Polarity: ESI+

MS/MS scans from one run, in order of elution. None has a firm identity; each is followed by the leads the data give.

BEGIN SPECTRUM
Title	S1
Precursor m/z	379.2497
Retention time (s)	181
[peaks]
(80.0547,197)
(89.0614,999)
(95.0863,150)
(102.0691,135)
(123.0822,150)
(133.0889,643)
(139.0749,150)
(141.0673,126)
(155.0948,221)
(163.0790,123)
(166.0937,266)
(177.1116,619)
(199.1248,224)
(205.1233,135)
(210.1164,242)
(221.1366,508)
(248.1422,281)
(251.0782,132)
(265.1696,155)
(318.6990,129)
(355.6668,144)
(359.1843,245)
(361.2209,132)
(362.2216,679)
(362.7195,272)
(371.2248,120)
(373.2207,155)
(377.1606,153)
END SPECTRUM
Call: By mass alone: 95.0863 C7H11+.

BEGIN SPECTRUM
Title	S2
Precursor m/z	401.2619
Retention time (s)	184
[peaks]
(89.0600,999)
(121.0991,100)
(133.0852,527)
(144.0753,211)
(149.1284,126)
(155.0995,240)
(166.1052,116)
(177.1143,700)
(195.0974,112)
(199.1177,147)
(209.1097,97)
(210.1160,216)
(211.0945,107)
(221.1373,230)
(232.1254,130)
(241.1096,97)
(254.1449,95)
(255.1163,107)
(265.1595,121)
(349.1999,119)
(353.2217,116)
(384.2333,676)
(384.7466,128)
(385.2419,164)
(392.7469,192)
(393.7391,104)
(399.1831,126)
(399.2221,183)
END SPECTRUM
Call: By mass alone: 149.1284 C6H17N2O2+, 89.0600 C4H9O2+. Often a marker: 89.0600 (polyethylene glycol unit); isomers are possible.

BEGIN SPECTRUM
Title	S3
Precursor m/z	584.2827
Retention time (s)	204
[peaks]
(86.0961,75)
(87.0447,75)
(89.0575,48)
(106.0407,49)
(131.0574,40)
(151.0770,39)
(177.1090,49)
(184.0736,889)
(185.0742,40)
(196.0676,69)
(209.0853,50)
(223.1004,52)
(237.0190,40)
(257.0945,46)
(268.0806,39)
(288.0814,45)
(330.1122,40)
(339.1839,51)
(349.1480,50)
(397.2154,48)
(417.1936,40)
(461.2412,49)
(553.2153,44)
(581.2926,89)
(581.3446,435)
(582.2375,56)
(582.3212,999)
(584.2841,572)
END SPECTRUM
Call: By mass alone: 87.0447 C4H7O2+, 86.0961 C5H12N+.

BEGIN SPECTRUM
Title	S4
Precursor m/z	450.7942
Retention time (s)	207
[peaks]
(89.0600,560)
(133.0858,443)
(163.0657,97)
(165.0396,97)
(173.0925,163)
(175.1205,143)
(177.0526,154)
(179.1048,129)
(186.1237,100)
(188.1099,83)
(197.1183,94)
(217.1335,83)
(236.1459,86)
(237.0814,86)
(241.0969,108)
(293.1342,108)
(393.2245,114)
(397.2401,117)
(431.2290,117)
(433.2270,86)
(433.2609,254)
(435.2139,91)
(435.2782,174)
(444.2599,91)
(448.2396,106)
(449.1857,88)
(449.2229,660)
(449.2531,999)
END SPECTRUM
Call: By mass alone: 173.0925 C7H13N2O3+, 89.0600 C4H9O2+. Often a marker: 89.0600 (polyethylene glycol unit); isomers are possible.

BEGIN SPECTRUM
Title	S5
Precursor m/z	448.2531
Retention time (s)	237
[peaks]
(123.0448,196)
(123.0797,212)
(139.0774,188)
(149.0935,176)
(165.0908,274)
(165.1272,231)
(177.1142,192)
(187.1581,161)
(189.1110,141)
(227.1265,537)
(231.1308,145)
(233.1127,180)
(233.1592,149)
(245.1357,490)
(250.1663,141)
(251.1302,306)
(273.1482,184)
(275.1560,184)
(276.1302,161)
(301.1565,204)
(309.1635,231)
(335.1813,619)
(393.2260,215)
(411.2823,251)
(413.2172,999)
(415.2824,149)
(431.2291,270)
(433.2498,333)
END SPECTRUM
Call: Mass differences fit H2O + NH3 to 413.2172. Ion formula probably C21H38NO9+. This ion alone may not settle the call.

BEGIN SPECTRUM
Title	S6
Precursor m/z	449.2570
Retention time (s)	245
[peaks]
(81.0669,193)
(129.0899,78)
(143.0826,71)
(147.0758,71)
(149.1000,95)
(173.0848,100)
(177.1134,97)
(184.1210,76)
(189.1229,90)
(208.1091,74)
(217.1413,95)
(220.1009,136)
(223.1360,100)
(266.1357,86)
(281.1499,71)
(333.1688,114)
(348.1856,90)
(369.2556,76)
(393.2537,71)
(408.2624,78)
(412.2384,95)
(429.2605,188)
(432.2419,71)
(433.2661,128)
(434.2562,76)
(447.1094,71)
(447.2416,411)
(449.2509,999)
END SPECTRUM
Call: No annotation.

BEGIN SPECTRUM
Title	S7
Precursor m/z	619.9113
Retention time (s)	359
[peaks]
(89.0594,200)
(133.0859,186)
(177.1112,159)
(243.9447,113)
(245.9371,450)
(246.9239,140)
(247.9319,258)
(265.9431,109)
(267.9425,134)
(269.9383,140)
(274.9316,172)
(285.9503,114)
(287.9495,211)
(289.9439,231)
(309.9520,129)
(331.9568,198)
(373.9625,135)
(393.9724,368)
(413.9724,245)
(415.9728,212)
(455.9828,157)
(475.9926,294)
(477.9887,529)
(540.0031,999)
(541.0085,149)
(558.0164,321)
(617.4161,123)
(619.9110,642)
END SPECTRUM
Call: By mass alone: 133.0859 C6H13O3+, 89.0594 C4H9O2+. Often a marker: 133.0859 (polyethylene glycol unit), 89.0594 (polyethylene glycol unit); isomers are possible.

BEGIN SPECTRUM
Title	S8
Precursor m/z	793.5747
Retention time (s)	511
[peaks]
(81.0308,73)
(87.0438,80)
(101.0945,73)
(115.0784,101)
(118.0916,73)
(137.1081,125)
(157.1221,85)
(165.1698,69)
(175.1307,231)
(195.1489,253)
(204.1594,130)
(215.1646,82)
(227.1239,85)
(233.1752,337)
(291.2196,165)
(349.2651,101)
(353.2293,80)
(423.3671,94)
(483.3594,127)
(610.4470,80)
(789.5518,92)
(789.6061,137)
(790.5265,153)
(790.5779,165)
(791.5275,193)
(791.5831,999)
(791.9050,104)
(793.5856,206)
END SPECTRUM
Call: By mass alone: 137.1081 C8H13N2+, 87.0438 C4H7O2+.

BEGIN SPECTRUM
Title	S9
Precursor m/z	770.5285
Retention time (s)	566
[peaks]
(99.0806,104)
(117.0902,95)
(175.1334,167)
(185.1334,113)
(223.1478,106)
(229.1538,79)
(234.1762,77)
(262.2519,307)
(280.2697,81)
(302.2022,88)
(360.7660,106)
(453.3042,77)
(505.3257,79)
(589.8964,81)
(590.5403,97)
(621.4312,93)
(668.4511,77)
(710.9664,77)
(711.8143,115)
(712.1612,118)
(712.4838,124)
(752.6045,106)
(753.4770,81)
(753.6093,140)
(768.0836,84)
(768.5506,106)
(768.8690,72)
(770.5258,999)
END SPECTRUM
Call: By mass alone: 99.0806 C6H11O+.
